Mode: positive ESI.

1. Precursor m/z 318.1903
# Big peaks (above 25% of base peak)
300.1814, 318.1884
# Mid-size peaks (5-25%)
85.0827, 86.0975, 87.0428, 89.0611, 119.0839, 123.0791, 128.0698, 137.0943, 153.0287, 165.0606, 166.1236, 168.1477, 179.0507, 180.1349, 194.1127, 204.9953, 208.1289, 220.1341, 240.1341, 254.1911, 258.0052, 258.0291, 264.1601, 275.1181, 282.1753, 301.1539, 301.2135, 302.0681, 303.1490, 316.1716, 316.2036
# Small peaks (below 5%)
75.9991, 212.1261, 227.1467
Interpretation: Best ion formula, uncertain: C15H28NO6+. This scan alone may not settle the call. tR 139 s.

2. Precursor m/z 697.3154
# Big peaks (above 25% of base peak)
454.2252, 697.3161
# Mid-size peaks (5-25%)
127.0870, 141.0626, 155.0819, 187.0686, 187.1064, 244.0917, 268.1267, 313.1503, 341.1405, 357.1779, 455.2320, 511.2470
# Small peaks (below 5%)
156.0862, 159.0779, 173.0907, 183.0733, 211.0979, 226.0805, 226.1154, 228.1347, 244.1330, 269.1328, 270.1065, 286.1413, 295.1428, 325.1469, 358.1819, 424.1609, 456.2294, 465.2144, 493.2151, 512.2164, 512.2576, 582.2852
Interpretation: Ion C29H45N8O12+, likely [M+H]+ of C29H44N8O12; structure open. Estimated probability 0.79. tR 133 s.
Peak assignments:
  697.3161 precursor
  582.2852 C25H40N7O9+
  512.2164 C18H34N5O12+
  465.2144 C13H33N6O12+
  455.2320 C17H35N4O10+
  295.1428 C18H19N2O2+
  286.1413 C13H16N7O+
  244.1330 C15H18NO2+
  244.0917 C9H14N3O5+
  228.1347 C10H18N3O3+
  211.0979 C12H11N4+
  187.1064 C8H15N2O3+
  159.0779 C9H9N3+•
  155.0819 C7H11N2O2+
  127.0870 C6H11N2O+

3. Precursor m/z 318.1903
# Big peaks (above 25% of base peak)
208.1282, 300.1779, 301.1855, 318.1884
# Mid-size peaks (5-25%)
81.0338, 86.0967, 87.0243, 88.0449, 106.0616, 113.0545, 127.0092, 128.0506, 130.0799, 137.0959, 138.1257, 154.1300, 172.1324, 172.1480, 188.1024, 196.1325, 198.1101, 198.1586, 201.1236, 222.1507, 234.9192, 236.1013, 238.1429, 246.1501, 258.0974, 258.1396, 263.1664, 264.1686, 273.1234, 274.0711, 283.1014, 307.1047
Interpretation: Best ion formula, uncertain: C15H28NO6+. This scan alone may not settle the call. tR 138 s.

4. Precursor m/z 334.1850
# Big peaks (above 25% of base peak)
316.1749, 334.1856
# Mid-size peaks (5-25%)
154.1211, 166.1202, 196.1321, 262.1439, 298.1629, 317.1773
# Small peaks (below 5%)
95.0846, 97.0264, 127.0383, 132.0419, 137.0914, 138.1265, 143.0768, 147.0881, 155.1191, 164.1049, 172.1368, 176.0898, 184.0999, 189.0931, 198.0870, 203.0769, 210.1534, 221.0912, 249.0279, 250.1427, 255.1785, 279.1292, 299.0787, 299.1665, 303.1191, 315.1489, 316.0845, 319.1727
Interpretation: Ion C15H28NO7+, likely [M+H]+ of C15H27NO7; structure open. Estimated probability 0.88. tR 140 s.
Peak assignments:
  334.1856 precursor
  316.1749 C15H26NO6+ (H2O lost)
  298.1629 C15H24NO5+ (2 H2O lost)
  262.1439 C15H20NO3+ (H8O4 lost)
  196.1321 C11H18NO2+
  138.1265 C9H16N+

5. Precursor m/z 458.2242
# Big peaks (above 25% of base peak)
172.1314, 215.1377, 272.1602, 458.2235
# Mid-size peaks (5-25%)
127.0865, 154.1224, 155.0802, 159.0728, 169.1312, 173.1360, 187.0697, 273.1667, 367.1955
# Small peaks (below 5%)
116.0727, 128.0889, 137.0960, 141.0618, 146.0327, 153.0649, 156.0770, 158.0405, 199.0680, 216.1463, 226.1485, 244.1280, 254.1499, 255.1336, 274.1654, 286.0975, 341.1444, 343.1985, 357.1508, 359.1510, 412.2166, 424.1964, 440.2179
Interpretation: Best ion formula, uncertain: C19H32N5O8+. Estimated probability 0.82. tR 136 s.
Peak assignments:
  458.2235 precursor
  367.1955 C17H27N4O5+ (C2H5NO3 lost)
  272.1602 C12H22N3O4+
  254.1499 C12H20N3O3+
  215.1377 C10H19N2O3+
  187.0697 C5H9N5O3+•
  154.1224 C9H16NO+
  153.0649 C7H9N2O2+
  137.0960 C9H13O+
  127.0865 C6H11N2O+

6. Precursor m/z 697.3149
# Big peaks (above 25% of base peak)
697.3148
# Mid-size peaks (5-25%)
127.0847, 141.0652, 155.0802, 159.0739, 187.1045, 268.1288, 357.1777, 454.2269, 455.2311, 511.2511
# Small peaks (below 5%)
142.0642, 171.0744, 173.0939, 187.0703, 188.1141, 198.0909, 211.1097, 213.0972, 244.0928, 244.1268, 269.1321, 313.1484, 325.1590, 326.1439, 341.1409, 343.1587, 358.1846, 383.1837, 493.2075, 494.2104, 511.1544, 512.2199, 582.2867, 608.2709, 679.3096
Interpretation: Ion C29H45N8O12+, likely [M+H]+ of C29H44N8O12; structure open. Estimated probability 0.78. tR 132 s.
Peak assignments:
  697.3148 precursor
  582.2867 C25H40N7O9+
  244.1268 C8H16N6O3+•
  211.1097 C13H13N3+•
  198.0909 C13H12NO+
  188.1141 C6H14N5O2+
  187.0703 C7H11N2O4+
  173.0939 C10H11N3+•
  155.0802 C5H9N5O+•
  142.0642 C10H8N+
  141.0652 C6H9N2O2+

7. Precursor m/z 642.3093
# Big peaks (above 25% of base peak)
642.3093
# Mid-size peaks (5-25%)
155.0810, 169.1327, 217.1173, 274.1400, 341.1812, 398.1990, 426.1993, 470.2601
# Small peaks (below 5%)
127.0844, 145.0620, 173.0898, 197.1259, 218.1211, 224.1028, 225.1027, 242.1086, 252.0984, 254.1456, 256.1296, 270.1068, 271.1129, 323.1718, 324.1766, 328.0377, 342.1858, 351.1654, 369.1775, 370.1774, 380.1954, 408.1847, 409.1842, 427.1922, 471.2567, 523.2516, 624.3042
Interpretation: Ion C27H44N7O11+, likely [M+H]+ of C27H43N7O11; structure open. Estimated probability 0.76. tR 140 s.
Peak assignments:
  642.3093 precursor
  523.2516 C23H35N6O8+
  426.1993 C18H28N5O7+
  323.1718 C15H23N4O4+
  254.1456 C7H20N5O5+
  242.1086 C5H16N5O6+
  225.1027 C14H13N2O+
  224.1028 C10H14N3O3+
  217.1173 C9H17N2O4+
  197.1259 C8H15N5O+•
  169.1327 C9H17N2O+
  155.0810 C7H11N2O2+

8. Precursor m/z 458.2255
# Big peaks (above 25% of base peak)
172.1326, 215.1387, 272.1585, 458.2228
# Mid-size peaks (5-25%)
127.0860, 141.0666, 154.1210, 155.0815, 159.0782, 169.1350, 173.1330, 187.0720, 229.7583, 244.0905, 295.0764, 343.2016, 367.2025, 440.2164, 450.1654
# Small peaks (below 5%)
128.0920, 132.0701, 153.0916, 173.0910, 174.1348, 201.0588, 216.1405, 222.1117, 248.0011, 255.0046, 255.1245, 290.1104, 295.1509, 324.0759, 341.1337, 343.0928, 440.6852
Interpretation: Best ion formula, uncertain: C19H32N5O8+. This scan alone may not settle the call. Estimated probability 0.81. tR 137 s.
Peak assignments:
  458.2228 precursor
  343.2016 C18H25N5O2+•
  341.1337 C15H21N2O7+
  295.1509 C11H23N2O7+
  272.1585 C12H22N3O4+
  222.1117 C12H16NO3+
  215.1387 C10H19N2O3+
  187.0720 C7H11N2O4+
  173.0910 C7H13N2O3+
  172.1326 C9H18NO2+
  159.0782 C9H9N3+•
  155.0815 C7H11N2O2+
  153.0916 C9H13O2+
  127.0860 C6H11N2O+

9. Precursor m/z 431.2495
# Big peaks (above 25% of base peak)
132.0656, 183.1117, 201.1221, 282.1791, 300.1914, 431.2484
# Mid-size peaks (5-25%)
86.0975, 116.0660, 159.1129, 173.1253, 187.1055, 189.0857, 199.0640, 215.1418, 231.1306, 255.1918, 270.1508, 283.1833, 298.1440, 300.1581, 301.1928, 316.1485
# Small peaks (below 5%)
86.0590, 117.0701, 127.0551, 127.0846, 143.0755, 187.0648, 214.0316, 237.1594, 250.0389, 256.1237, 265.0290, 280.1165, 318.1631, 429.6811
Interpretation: Ion C19H35N4O7+, likely [M+H]+ of C19H34N4O7; structure open. Likely class: Carboxylic acids and derivatives. Estimated probability 0.80. tR 141 s.
Peak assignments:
  431.2484 precursor
  316.1485 C13H22N3O6+
  300.1914 C14H26N3O4+
  300.1581 C18H22NO3+
  298.1440 C18H20NO3+
  282.1791 C14H24N3O3+
  215.1418 C15H19O+
  201.1221 C9H17N2O3+
  189.0857 C7H13N2O4+
  183.1117 C9H15N2O2+
  159.1129 C7H15N2O2+
  132.0656 C5H10NO3+
  86.0590 C4H8NO+

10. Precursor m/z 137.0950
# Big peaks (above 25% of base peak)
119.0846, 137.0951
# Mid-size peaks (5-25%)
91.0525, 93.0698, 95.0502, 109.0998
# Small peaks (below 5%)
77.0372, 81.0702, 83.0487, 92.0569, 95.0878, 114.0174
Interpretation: Neutral losses: H2O to 119.0846, CO to 109.0998, C2H6O to 91.0525. By mass alone: 119.0846 C9H11+, 93.0698 C7H9+, 81.0702 C6H9+. tR 137 s.

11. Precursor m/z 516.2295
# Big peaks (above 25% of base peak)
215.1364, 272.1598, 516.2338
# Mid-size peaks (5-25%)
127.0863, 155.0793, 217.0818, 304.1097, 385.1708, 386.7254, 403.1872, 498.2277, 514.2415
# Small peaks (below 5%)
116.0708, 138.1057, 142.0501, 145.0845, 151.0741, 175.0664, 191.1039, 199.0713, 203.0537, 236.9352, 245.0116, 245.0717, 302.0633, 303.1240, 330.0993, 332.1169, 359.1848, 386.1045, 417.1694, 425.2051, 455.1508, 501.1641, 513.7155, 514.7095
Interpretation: Formula candidates: C28H33F3N3OS+ (score 0.51, explains 79%). The first would be C28H32F3N3OS as [M+H]+. Under C28H33F3N3OS+: peaks explained: 425.2051 C25H30FN2OS+, 385.1708 C25H25N2S+, 332.1169 C20H15FN3O+, 245.0717 C16H9N2O+, 191.1039 C10H14F3+, 155.0793 C5H10F3N2+, 142.0501 C4H10F2NS+, 127.0863 C6H11N2O+. tR 139 s.

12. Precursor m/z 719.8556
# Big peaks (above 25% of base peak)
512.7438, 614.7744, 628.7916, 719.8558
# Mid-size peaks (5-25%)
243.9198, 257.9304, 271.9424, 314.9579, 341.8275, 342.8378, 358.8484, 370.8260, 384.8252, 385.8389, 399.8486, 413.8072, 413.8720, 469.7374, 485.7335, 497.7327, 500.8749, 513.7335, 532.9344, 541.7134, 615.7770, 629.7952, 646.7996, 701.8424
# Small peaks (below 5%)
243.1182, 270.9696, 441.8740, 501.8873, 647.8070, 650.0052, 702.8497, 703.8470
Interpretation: Neutral losses: H2O to 701.8424, C3H9NO2 to 628.7916. tR 141 s.

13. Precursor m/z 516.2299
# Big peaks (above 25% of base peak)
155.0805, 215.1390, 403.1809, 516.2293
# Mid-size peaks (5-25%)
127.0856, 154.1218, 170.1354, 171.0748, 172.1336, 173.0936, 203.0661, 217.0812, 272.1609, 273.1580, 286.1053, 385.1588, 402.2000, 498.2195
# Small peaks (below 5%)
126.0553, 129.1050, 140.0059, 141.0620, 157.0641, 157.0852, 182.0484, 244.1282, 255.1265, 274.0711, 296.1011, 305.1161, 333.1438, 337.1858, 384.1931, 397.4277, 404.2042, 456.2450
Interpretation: Neutral losses: H2O to 498.2195. By mass alone: 172.1336 C9H18NO2+, 126.0553 C6H8NO2+. tR 138 s.

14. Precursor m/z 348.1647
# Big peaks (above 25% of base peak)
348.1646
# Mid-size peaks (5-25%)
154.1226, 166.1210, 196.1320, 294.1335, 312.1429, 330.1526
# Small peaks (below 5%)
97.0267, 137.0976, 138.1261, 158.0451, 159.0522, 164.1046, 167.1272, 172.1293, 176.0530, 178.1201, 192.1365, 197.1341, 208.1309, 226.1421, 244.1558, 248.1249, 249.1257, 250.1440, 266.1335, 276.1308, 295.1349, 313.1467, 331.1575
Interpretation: Best ion formula, uncertain: C14H23N5NaO4+. This ion alone may not settle the call. Estimated probability 0.72. tR 141 s.
Peak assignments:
  348.1646 precursor
  330.1526 C14H21N5NaO3+ (H2O lost)
  248.1249 C12H19NNaO3+
  244.1558 C13H18N5+
  196.1320 C11H18NO2+
  176.0530 C5H7N5NaO+
  166.1210 C8H14N4+•
  154.1226 C9H16NO+

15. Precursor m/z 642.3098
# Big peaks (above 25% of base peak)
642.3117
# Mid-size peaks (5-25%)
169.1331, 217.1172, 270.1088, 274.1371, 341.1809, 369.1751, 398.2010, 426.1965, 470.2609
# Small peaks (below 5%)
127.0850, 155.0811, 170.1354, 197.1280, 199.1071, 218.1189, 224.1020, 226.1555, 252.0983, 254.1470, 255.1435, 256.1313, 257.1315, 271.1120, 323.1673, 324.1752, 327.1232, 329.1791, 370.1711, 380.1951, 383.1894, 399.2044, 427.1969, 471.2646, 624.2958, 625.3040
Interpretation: Ion C27H44N7O11+, likely [M+H]+ of C27H43N7O11; structure open. Estimated probability 0.76. tR 140 s.
Peak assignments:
  642.3117 precursor
  624.2958 C27H42N7O10+ (H2O lost)
  323.1673 C10H23N6O6+
  274.1371 C9H18N6O4+•
  257.1315 C20H17+
  226.1555 C11H20N3O2+
  224.1020 C10H14N3O3+
  217.1172 C9H17N2O4+
  199.1071 C9H15N2O3+
  197.1280 C10H17N2O2+
  169.1331 C9H17N2O+
  155.0811 C7H11N2O2+

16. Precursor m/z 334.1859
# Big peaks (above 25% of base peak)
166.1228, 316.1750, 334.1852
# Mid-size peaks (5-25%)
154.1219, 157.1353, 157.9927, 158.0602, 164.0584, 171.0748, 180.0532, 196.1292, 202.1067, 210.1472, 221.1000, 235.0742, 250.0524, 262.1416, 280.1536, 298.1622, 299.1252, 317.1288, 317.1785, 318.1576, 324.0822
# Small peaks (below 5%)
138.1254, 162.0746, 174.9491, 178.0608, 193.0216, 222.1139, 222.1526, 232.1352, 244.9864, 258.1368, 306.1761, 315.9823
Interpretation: Best ion formula, uncertain: C15H28NO7+. Estimated probability 0.55. tR 138 s.
Peak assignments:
  334.1852 precursor
  316.1750 C15H26NO6+ (H2O lost)
  280.1536 C15H22NO4+ (3 H2O lost)
  262.1416 C15H20NO3+ (H8O4 lost)
  210.1472 C12H20NO2+
  202.1067 C9H16NO4+
  166.1228 C10H16NO+
  158.0602 C10H8NO+
  154.1219 C9H16NO+

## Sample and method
Sample origin: Homo sapiens
MS platform: maXis impact HD
Method: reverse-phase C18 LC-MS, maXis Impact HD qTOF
Material: stool (fecal swab)
Extract: 90% ethanol-water
Dataset: American Gut Phase 1 - Metabolomics
